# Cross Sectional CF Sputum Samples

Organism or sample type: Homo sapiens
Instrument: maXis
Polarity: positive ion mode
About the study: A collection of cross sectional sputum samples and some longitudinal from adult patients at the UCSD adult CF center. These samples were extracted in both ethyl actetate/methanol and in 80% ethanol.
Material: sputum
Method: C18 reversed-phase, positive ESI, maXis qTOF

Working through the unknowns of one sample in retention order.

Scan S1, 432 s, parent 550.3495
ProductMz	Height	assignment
56.9034	4.50
98.9858	5.01
104.1056	7.52
118.0889	4.64
125.0008	10.31	C2H6O4P+
183.8726	4.71
184.0726	100.00
185.0753	10.98
186.0814	4.79
207.9969	4.64
259.0978	5.75	C15H15O4+
315.2194	4.94
360.9975	5.16
365.1340	9.73	C15H26O8P+
385.1652	4.42
401.2154	4.42
548.3718	7.37
548.4014	5.67
Likely the lipid PC 19:1 (C27H52NO8P, [M+H]+). (p = 0.74)

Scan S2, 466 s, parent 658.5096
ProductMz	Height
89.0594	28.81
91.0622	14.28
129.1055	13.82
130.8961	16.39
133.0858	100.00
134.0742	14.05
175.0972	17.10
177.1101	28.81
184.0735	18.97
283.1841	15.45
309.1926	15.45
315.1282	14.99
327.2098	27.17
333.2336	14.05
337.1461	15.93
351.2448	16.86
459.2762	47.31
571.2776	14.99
Tentative composition C33H72NO11+.

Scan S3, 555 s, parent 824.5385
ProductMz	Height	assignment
78.9549	5.42
146.9831	8.92	C4H4O4P+
184.0732	100.00
185.0758	5.95
215.0579	5.42
424.4427	5.60
574.4766	6.30
697.5345	6.74	C44H74O4P+
707.5044	8.84
748.6066	6.04
756.5504	14.26
757.5571	15.22
758.5510	5.51
764.5740	11.90
766.5712	9.45
821.6193	6.91
822.5441	7.87
822.6346	5.69
Tentative composition C45H79NO10P+.
